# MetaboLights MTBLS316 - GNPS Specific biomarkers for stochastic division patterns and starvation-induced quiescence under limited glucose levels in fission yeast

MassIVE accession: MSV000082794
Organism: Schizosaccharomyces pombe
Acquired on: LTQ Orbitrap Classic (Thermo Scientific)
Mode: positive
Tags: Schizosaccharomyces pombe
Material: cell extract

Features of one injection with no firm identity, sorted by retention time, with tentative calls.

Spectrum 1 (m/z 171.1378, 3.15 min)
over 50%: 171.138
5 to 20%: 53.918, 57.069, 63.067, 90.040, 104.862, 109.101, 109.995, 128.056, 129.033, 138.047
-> Ion formula probably C10H19O2+.

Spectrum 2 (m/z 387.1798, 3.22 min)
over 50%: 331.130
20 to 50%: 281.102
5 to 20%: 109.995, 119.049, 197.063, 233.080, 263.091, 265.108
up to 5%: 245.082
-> Candidate ion formulas, none certain: C22H27O6+ 0.84. Assuming C22H27O6+: main product ions: 281.102 C14H17O6+, 265.108 C14H17O5+, 263.091 C14H15O5+, 245.082 C14H13O4+, 233.080 C13H13O4+, 119.049 C8H7O+. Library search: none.

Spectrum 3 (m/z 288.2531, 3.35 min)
over 50%: 106.086 [C4H12NO2+], 227.200 [C14H27O2+ (C2H7NO lost)]
5 to 20%: 88.075 [C4H10NO+], 109.995, 197.056
up to 5%: 128.083, 156.171, 188.840, 280.048
-> Tentatively Lauryl diethanolamide, CCCCCCCCCCCC(=O)N(CCO)CCO or a related isomer (C16H33NO3, [M+H]+). Estimated probability 0.54.
Ranked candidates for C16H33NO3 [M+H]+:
Lauryl diethanolamide, CCCCCCCCCCCC(=O)N(CCO)CCO (54%)
2-(2-hydroxyethylamino)ethyl dodecanoate, CCCCCCCCCCCC(=O)OCCNCCO (7%)
none of these (39%)

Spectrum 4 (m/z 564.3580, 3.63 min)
over 50%: 459.278 [C20H43O11+], 503.305 [C22H47O12+ (C2H7NO lost)]
20 to 50%: 177.112 [C8H17O4+], 265.164 [C12H25O6+], 309.190 [C14H29O7+], 353.217, 397.242, 415.253 [C18H39O10+], 441.271, 529.322 [C24H49O12+ (H2O + NH3 lost)]
5 to 20%: 197.057, 221.138 [C10H21O5+], 283.175 [C12H27O7+], 371.228 [C16H35O9+]
-> Tentatively dodecaethylene glycol, OCCOCCOCCOCCOCCOCCOCCOCCOCCOCCOCCOCCO (C24H50O13, [M+NH4]+). Class: Organooxygen compounds. Estimated probability 0.66.
Ranked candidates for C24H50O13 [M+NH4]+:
dodecaethylene glycol, OCCOCCOCCOCCOCCOCCOCCOCCOCCOCCOCCOCCO (66%)
none of these (34%)

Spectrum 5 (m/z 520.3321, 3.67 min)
over 50%: 309.191, 415.254 [C18H39O10+], 459.279 [C20H43O11+ (C2H7NO lost)]
20 to 50%: 177.112 [C8H17O4+], 221.138 [C10H21O5+], 265.164 [C12H25O6+], 353.217, 371.225 [C16H35O9+], 397.243, 485.295 [C22H45O11+ (H2O + NH3 lost)]
5 to 20%: 133.086 [C6H13O3+], 283.174 [C12H27O7+], 327.201 [C14H31O8+], 441.271
-> Tentatively undecaethylene glycol, OCCOCCOCCOCCOCCOCCOCCOCCOCCOCCOCCO (C22H46O12, [M+NH4]+). Class: Organooxygen compounds. Estimated probability 0.65.
Ranked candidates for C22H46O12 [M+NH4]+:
undecaethylene glycol, OCCOCCOCCOCCOCCOCCOCCOCCOCCOCCOCCO (65%)
none of these (35%)

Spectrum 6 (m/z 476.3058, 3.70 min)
over 50%: 177.112 [C8H17O4+], 353.217, 371.227 [C16H35O9+], 415.253 [C18H39O10+ (C2H7NO lost)]
20 to 50%: 133.086 [C6H13O3+], 221.138 [C10H21O5+], 265.165, 309.190, 441.269 [C20H41O10+ (H2O + NH3 lost)]
5 to 20%: 175.098 [C11H13NO+•], 197.055, 283.175 [C12H27O7+], 327.199 [C14H31O8+], 397.242 [C18H37O9+ (C2H9NO2 lost)]
-> Tentatively decaethylene glycol, OCCOCCOCCOCCOCCOCCOCCOCCOCCOCCO (C20H42O11, [M+NH4]+). Class: Organooxygen compounds. Estimated probability 0.52.
Ranked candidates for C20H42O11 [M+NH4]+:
decaethylene glycol, OCCOCCOCCOCCOCCOCCOCCOCCOCCOCCO (52%)
CC(O)OCCOCCOCCOCCOCCOCCOCCOCCOCCO (in silico) (5%)
none of these (43%)

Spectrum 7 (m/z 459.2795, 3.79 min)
over 50%: 177.112 [C8H17O4+ from *CCOCCOCCOCCO], 371.227 [C16H35O9+ from *OCCOCCOCCOCCOCCOCCOCCOCCO], 415.253 [C18H39O10+ (C2H4O lost)]
20 to 50%: 133.085 [C6H13O3+ from *CCOCCOCCO], 221.138 [C10H21O5+ from *CCOCCOCCOCCOCCO], 265.164 [C12H25O6+ from *CCOCCOCCOCCOCCOCCO], 309.191 [C14H29O7+ from *CCOCCOCCOCCOCCOCCOCCO], 327.202 [C14H31O8+ from *OCCOCCOCCOCCOCCOCCOCCO]
5 to 20%: 165.142, 197.061, 239.147 [C10H23O6+ from *OCCOCCOCCOCCOCCO], 283.176 [C12H27O7+ from *OCCOCCOCCOCCOCCOCCO], 353.216 [C16H33O8+ from *CCOCCOCCOCCOCCOCCOCCOCCO], 425.464
-> [M+H]+ of C20H42O11, probably decaethylene glycol, OCCOCCOCCOCCOCCOCCOCCOCCOCCOCCO. Class: Organooxygen compounds. Estimated probability 0.71.
Ranked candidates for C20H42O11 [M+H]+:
decaethylene glycol, OCCOCCOCCOCCOCCOCCOCCOCCOCCOCCO (71%)
none of these (29%)

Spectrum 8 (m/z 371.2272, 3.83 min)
over 50%: 133.086 [C6H13O3+ from *CCOCCOCCO], 177.112 [C8H17O4+ from *CCOCCOCCOCCO], 283.175 [C12H27O7+ from *OCCOCCOCCOCCOCCOCCO], 327.200 [C14H31O8+ (C2H4O lost)]
20 to 50%: 221.137 [C10H21O5+ from *CCOCCOCCOCCOCCO]
5 to 20%: 109.996, 195.120, 197.064, 211.228, 239.150, 265.163 [C12H25O6+ from *CCOCCOCCOCCOCCOCCO], 304.059, 309.193, 357.197
-> [M+H]+ of C16H34O9, probably Octaethylene glycol, OCCOCCOCCOCCOCCOCCOCCOCCO. Estimated probability 0.82.
Ranked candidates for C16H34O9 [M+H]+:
Octaethylene glycol, OCCOCCOCCOCCOCCOCCOCCOCCO (82%)
none of these (18%)

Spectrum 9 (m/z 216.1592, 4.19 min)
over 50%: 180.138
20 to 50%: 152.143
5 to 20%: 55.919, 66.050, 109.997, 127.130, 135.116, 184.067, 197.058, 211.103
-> Mass differences fit 2 H2O to 180.138, CH2O2 + H2O to 152.143. Low-mass fragments fit 152.143 C10H18N+. Candidate ion formulas, none certain: C11H22NO3+ 0.29. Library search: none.

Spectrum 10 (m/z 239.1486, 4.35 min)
over 50%: 133.086 [C6H13O3+ from *CCOCCOCCO]
20 to 50%: 89.059 [C4H9O2+ from *CCOCCO]
5 to 20%: 151.096 [C6H15O4+ from *OCCOCCOCCO], 177.112 [C8H17O4+ from *CCOCCOCCOCCO], 195.122 [C8H19O5+ (C2H4O lost)]
up to 5%: 109.997
-> [M+H]+ of C10H22O6, probably pentaethylene glycol, OCCOCCOCCOCCOCCO. Class: Organooxygen compounds. Estimated probability 0.88.
Ranked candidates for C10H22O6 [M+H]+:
pentaethylene glycol, OCCOCCOCCOCCOCCO (88%)
none of these (12%)

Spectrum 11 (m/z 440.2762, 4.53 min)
over 50%: 184.073 [C5H15NO4P+], 363.193 [C17H32O6P+ (C3H11NO lost)]
5 to 20%: 180.904, 197.056, 247.721, 275.249
up to 5%: 166.119, 242.845, 266.024
-> Tentatively the lipid LPC 12:0 (C20H42NO7P, [M+H]+). Estimated probability 0.61.

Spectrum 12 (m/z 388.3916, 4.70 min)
over 50%: 296.331 [C20H42N+ (C7H8 lost)]
5 to 20%: 99.068, 109.997, 169.072, 197.055, 257.205, 296.051
up to 5%: 107.949, 124.062, 250.204, 255.775, 322.237
-> [M]+ of C27H50N; probably N-Benzyldimethylstearyl ammonium, CCCCCCCCCCCCCCCCCC[N+](C)(C)Cc1ccccc1 or a near isomer. Class: Benzene and substituted derivatives. This scan alone may not settle the call. Estimated probability 0.78.
Ranked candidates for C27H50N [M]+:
N-Benzyldimethylstearyl ammonium, CCCCCCCCCCCCCCCCCC[N+](C)(C)Cc1ccccc1 (29%)
none of these (71%)

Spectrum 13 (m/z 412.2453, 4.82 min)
over 50%: 184.073 [C5H15NO4P+], 335.161 [C15H28O6P+ (C3H11NO lost)]
5 to 20%: 109.997, 114.970, 161.983, 197.054, 282.986, 374.209, 409.417
up to 5%: 117.987, 312.368
-> Tentatively the lipid LPC 10:0 (C18H38NO7P, [M+H]+). Estimated probability 0.61.

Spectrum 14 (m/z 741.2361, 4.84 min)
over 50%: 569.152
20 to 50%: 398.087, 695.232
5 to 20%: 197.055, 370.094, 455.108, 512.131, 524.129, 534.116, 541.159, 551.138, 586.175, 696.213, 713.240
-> Mass differences fit CO to 713.240, CH3NO to 696.213, CH2O2 to 695.232. No formula scored well. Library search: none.

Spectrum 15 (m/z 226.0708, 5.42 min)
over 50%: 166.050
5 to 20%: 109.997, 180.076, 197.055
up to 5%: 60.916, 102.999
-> Mass differences fit C2H4O2 to 166.050. Candidate ion formulas, none certain: C10H12NO5+ 0.78. The first would be C10H11NO5 as [M+H]+. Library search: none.

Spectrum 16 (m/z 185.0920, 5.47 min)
over 50%: 141.066 [C6H9N2O2+ (C2H4O lost)]
5 to 20%: 109.997, 162.946, 173.957, 185.093 [C8H13N2O3+ (precursor)]
up to 5%: 175.087
-> Likely formula C8H12N2O3 ([M+H]+, ion C8H13N2O3+). Estimated probability 0.89.

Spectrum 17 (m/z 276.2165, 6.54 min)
over 50%: 176.128 [C8H18NO3+]
20 to 50%: 136.097 [C5H14NO3+]
5 to 20%: 109.999, 115.845, 197.052
up to 5%: 65.081, 67.990, 130.135, 190.814, 196.957, 205.240
-> Ion formula probably C14H30NO4+. Estimated probability 0.64.
Ranked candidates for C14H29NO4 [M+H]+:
CC1(C)CC(O)CC(C)(C)N1CC(O)COCCO (in silico) (14%)
none of these (86%)

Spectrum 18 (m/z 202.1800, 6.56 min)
over 50%: 102.091 [C5H12NO+]
5 to 20%: 109.999, 197.053
up to 5%: 156.800
-> Likely formula C11H23NO2 ([M+H]+, ion C11H24NO2+). Estimated probability 0.84.
Ranked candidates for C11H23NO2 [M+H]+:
4-Hydroxy-1-(2-hydroxyethyl)-2,2,6,6-tetramethylpiperidine, CC1(C)CC(O)CC(C)(C)N1CCO (14%)
none of these (86%)

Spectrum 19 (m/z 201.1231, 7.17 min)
over 50%: 155.118 [C8H15N2O+ (CH2O2 lost)]
5 to 20%: 108.025, 110.000, 118.003, 196.961, 197.052
-> Ion formula probably C9H17N2O3+. Class: Carboxylic acids and derivatives. Estimated probability 0.63.

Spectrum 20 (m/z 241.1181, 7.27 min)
over 50%: 167.081 [C8H11N2O2+ (C3H6O2 lost)]
5 to 20%: 109.999, 142.046, 143.081 [C6H11N2O2+ (C5H6O2 lost)], 155.829, 197.051
up to 5%: 55.016, 57.007, 67.922, 74.073, 81.889, 101.880, 127.958, 172.005
-> Ion formula probably C11H17N2O4+. Estimated probability 0.61.

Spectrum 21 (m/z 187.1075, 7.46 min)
over 50%: 141.102 [C7H13N2O+ (CH2O2 lost)]
5 to 20%: 56.926, 110.000, 143.086
up to 5%: 58.050, 61.015, 67.000, 77.030, 82.961, 140.041
-> Likely formula C8H14N2O3 ([M+H]+, ion C8H15N2O3+). Class: Carboxylic acids and derivatives. Estimated probability 0.89.

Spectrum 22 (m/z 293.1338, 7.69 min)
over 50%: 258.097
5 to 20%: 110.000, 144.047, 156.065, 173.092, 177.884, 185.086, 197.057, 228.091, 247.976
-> Mass differences fit H2O + NH3 to 258.097. Low-mass fragments fit 156.065 C7H10NO3+. No formula scored well. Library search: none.

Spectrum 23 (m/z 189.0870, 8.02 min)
over 50%: 130.050 [C5H8NO3+ (C2H5NO lost)]
5 to 20%: 84.044 [C4H6NO+], 110.000
up to 5%: 69.988, 102.053, 117.896
-> Ion formula probably C7H13N2O4+. Class: Carboxylic acids and derivatives. Estimated probability 0.73.
Ranked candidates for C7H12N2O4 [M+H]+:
Aceglutamide, CC(=O)NC(CCC(N)=O)C(=O)O (21%)
none of these (79%)

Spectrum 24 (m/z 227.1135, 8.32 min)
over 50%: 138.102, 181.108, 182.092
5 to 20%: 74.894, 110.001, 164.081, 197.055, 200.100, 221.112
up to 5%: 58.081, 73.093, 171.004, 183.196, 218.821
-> Mass differences fit CH3NO to 182.092, CH2O2 to 181.108. Candidate ion formulas, none certain: C9H15N4O3+ 0.61. The first would be C9H14N4O3 as [M+H]+. Assuming C9H15N4O3+: assigned ions: 182.092 C8H12N3O2+, 181.108 C8H13N4O+, 164.081 C8H10N3O+, 138.102 C7H12N3+. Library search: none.

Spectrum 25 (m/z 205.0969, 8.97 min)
over 50%: 146.060 [C9H8NO+ (C2H5NO lost)]
5 to 20%: 67.020, 109.844, 110.001, 124.008, 144.080 [C10H10N+ (CH3NO2 lost)], 197.057
up to 5%: 57.972
-> Likely formula C11H12N2O2 ([M+H]+, ion C11H13N2O2+). Estimated probability 0.88.

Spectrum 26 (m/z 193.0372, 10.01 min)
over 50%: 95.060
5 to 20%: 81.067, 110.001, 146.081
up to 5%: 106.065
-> Mass differences fit H3PO4 to 95.060. Low-mass fragments fit 95.060 C5H7N2+. No formula scored well. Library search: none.

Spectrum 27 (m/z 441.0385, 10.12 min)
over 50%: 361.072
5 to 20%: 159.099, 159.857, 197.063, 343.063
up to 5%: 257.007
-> Mass differences fit HPO3 to 361.072, H3PO4 to 343.063. No formula scored well. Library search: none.

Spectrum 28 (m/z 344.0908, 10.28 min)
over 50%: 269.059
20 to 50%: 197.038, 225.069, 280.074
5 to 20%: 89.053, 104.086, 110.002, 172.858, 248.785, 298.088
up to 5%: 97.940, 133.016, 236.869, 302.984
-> Mass differences fit CH2O2 + H2O to 280.074, C2H5NO2 to 269.059. Candidate ion formulas, none certain: C18H15FNO5+ 0.35. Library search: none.

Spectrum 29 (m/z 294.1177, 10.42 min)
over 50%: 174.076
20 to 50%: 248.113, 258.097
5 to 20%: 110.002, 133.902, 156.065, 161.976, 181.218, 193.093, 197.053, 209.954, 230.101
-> Mass differences fit 2 H2O to 258.097, CH2O2 to 248.113, CH2O2 + H2O to 230.101. No formula scored well. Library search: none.
